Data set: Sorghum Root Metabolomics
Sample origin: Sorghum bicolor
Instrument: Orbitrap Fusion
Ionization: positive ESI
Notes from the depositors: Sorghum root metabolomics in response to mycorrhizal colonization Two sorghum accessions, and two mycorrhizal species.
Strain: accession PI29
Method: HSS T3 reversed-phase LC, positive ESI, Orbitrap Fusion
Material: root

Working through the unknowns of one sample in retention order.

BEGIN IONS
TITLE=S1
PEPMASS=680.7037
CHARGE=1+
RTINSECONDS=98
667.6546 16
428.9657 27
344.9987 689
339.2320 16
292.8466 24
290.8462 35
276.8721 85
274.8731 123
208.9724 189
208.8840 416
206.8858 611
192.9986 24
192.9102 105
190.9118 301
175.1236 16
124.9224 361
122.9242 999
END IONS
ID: Reads as inorganic or metal-containing ion. Confidence 0.80.

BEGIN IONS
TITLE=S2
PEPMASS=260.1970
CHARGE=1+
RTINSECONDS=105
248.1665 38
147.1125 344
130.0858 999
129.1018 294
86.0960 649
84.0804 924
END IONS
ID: Ion C12H26N3O3+, likely [M+H]+ of C12H25N3O3; structure open. Class: Carboxylic acids and derivatives. Confidence 0.99.
Peaks: 147.1125: C6H15N2O2+ (loss of C6H11NO); 130.0858: C6H12NO2+ (loss of C6H14N2O); 129.1018: C6H13N2O+ (loss of C6H13NO2); 86.0960: C5H12N+ (loss of C7H14N2O3); 84.0804: C5H10N+ (loss of C7H16N2O3)
Ranked candidates for C12H25N3O3 [M+H]+: isoleucyl-lysine, CCC(C)C(N)C(=O)NC(CCCCN)C(=O)O (0.20); leucyllysine, CC(C)CC(N)C(=O)NC(CCCCN)C(=O)O (0.12); none of these (0.68)

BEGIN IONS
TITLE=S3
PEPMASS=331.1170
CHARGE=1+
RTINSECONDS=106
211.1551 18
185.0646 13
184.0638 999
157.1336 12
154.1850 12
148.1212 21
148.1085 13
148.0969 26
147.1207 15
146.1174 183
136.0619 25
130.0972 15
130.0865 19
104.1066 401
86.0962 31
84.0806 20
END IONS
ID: Fragments with one fitting formula: 146.1174 C7H16NO2+, 104.1066 C5H14NO+. Possible markers: 104.1066 (choline).

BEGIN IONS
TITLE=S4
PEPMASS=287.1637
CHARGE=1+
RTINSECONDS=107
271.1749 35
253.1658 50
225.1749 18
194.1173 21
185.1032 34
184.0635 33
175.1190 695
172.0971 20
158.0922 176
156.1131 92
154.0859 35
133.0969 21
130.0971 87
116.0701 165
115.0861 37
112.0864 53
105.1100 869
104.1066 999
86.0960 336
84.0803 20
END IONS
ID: Fragments with one fitting formula: 156.1131 C7H14N3O+, 130.0971 C5H12N3O+, 112.0864 C5H10N3+, 104.1066 C5H14NO+, 86.0960 C5H12N+. Possible markers: 104.1066 (choline), 86.0960 (leucine or isoleucine immonium).

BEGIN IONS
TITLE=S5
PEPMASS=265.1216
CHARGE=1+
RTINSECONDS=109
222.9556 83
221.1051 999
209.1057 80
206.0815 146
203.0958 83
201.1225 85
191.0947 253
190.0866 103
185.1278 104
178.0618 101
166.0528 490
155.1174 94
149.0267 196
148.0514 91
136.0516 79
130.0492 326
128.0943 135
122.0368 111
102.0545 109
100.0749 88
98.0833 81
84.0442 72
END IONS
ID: Fragments with one fitting formula: 155.1174 C8H15N2O+, 130.0492 C5H8NO3+, 102.0545 C4H8NO2+, 100.0749 C5H10NO+, 84.0442 C4H6NO+.

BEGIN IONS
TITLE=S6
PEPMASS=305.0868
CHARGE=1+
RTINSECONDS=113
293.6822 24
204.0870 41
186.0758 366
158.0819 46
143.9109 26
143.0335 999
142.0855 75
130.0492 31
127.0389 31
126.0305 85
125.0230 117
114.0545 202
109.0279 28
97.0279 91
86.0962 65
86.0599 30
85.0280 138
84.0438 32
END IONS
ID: Tentative composition C12H17O9+. This spectrum alone may not be enough to confirm it. Confidence 0.83.
Peaks: 143.0335: C6H7O4+ (loss of C6H10O5); 125.0230: C6H5O3+ (loss of C6H12O6); 97.0279: C5H5O2+; 85.0280: C4H5O2+

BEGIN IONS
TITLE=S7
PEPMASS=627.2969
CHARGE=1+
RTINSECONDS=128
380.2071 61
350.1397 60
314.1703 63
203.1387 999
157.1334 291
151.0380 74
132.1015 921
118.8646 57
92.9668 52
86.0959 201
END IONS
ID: Fragments with one fitting formula: 157.1334 C8H17N2O+, 132.1015 C6H14NO2+, 86.0959 C5H12N+. Possible markers: 86.0959 (leucine or isoleucine immonium).

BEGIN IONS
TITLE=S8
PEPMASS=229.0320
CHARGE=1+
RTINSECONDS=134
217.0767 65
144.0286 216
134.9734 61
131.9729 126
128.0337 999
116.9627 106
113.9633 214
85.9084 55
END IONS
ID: Unassigned.

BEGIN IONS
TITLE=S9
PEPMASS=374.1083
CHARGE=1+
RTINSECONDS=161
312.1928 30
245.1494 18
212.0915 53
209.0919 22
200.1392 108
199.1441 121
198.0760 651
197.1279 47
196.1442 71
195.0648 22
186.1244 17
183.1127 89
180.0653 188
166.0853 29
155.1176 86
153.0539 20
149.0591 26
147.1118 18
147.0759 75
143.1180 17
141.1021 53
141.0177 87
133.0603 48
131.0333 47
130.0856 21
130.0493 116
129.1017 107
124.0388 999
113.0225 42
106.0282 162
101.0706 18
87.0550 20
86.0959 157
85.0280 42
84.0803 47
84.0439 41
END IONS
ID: Ion C15H20NO10+, likely [M+H]+ of C15H19NO10; structure open. Class: Organooxygen compounds. Confidence 0.79.
Peaks: 212.0915: C10H14NO4+ (loss of C5H6O6); 198.0760: C9H12NO4+ (loss of C6H8O6); 180.0653: C9H10NO3+ (loss of C6H10O7); 141.0177: C6H5O4+; 131.0333: C5H7O4+; 130.0493: C5H8NO3+; 124.0388: C6H6NO2+; 113.0225: C5H5O3+; 106.0282: C6H4NO+; 86.0959: C5H12N+; 85.0280: C4H5O2+; 84.0803: C5H10N+; 84.0439: C4H6NO+
Ranked candidates for C15H19NO10 [M+H]+: O=C(OCC(O)COC1OC(C(=O)O)C(O)C(O)C1O)c1cccnc1 (in silico) (0.08); O=C(OCC(CO)OC1OC(C(=O)O)C(O)C(O)C1O)c1cccnc1 (in silico) (0.04); none of these (0.88)

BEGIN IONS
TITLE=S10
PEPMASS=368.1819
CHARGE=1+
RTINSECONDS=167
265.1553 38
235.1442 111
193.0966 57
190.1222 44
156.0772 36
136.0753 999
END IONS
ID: Tentative composition C17H26N3O6+. Confidence 0.76.
Peaks: 235.1442: C13H19N2O2+ (loss of C4H7NO4); 193.0966: C10H13N2O2+ (loss of C7H13NO4); 190.1222: C12H16NO+ (loss of C5H10N2O5); 136.0753: C8H10NO+
Ranked candidates for C17H25N3O6 [M+H]+: Tyr-Val-Ser, CC(C)C(NC(=O)C(N)Cc1ccc(O)cc1)C(=O)NC(CO)C(=O)O (0.16); Tyr-Ser-Val, CC(C)C(NC(=O)C(CO)NC(=O)C(N)Cc1ccc(O)cc1)C(=O)O (0.06); Val-Tyr-Ser, CC(C)C(N)C(=O)NC(Cc1ccc(O)cc1)C(=O)NC(CO)C(=O)O (0.03); none of these (0.75)

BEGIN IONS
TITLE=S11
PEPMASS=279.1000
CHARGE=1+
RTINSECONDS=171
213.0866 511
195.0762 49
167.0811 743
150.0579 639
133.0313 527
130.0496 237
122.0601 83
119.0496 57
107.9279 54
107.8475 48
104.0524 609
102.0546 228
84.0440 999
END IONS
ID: [M+H]+ of C10H18N2O5S; a weak lead is Glu-Met, CSCCC(NC(=O)C(N)CCC(=O)O)C(=O)O or something close to it. Class: Carboxylic acids and derivatives. Confidence 0.51.
Peaks: 213.0866: C9H13N2O4+ (loss of CH6OS); 195.0762: C9H11N2O3+ (loss of CH8O2S); 167.0811: C8H11N2O2+ (loss of C2H8O3S); 150.0579: C5H12NO2S+ (loss of C5H7NO3); 133.0313: C5H9O2S+ (loss of C5H10N2O3); 130.0496: C5H8NO3+ (loss of C5H11NO2S); 122.0601: C7H8NO+ (loss of C3H11NO4S); 119.0496: C8H7O+ (loss of C2H12N2O4S); 104.0524: C4H10NS+ (loss of C6H9NO5); 102.0546: C4H8NO2+ (loss of C6H11NO3S); 84.0440: C4H6NO+ (loss of C6H13NO4S)
Ranked candidates for C10H18N2O5S [M+H]+: Glu-Met, CSCCC(NC(=O)C(N)CCC(=O)O)C(=O)O (0.51); gamma-Glutamylmethionine, CSCCC(NC(=O)CCC(N)C(=O)O)C(=O)O (0.05); none of these (0.44)

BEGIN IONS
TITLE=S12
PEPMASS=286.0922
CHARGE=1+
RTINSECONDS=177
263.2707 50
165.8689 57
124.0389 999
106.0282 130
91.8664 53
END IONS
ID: Ion C12H16NO7+, likely [M+H]+ of C12H15NO7; structure open. Confidence 0.79.
Peaks: 124.0389: C6H6NO2+ (loss of C6H10O5); 106.0282: C6H4NO+ (loss of C6H12O6)
Ranked candidates for C12H15NO7 [M+H]+: Buchananine, O=C(OCC1OC(O)C(O)C(O)C1O)c1cccnc1 (0.35); none of these (0.65)

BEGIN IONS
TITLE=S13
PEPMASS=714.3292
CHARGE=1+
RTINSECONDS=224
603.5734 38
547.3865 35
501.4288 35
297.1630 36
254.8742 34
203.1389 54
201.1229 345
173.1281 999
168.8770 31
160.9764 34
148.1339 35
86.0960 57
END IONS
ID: Fragments with one fitting formula: 173.1281 C8H17N2O2+, 86.0960 C5H12N+.

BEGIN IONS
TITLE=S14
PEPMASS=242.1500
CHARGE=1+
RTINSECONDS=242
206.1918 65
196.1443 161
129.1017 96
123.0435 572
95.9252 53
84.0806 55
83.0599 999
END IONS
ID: Ion C11H20N3O3+, likely [M+H]+ of C11H19N3O3; structure open. Confidence 0.75.
Peaks: 196.1443: C10H18N3O+ (loss of CH2O2); 129.1017: C6H13N2O+ (loss of C5H7NO2); 123.0435: C7H7O2+ (loss of C4H13N3O); 84.0806: C5H10N+ (loss of C6H10N2O3); 83.0599: C4H7N2+ (loss of C7H13NO3)

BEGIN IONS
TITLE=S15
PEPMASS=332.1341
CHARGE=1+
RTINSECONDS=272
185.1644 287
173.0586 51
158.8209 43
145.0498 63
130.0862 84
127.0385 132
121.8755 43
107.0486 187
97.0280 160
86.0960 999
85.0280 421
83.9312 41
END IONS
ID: The ion is C14H22NO8+. This scan alone may not settle the call. Confidence 0.97.
Peaks: 173.0586: C11H9O2+ (loss of C3H13NO6); 145.0498: C6H9O4+ (loss of C8H13NO4); 127.0385: C6H7O3+; 107.0486: C7H7O+; 97.0280: C5H5O2+; 85.0280: C4H5O2+

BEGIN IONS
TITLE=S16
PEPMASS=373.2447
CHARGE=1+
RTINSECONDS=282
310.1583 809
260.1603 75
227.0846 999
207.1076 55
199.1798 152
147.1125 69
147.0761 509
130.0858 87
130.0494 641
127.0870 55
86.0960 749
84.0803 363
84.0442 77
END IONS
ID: Ion C17H33N4O5+, likely [M+H]+ of C17H32N4O5; structure open. Confidence 0.98.
Peaks: 260.1603: C11H22N3O4+ (loss of C6H11NO); 207.1076: C6H15N4O4+ (loss of C11H18O); 199.1798: C11H23N2O+ (loss of C6H10N2O4); 147.1125: C6H15N2O2+; 147.0761: C5H11N2O3+; 130.0858: C6H12NO2+; 130.0494: C5H8NO3+; 127.0870: C6H11N2O+; 86.0960: C5H12N+; 84.0803: C5H10N+; 84.0442: C4H6NO+
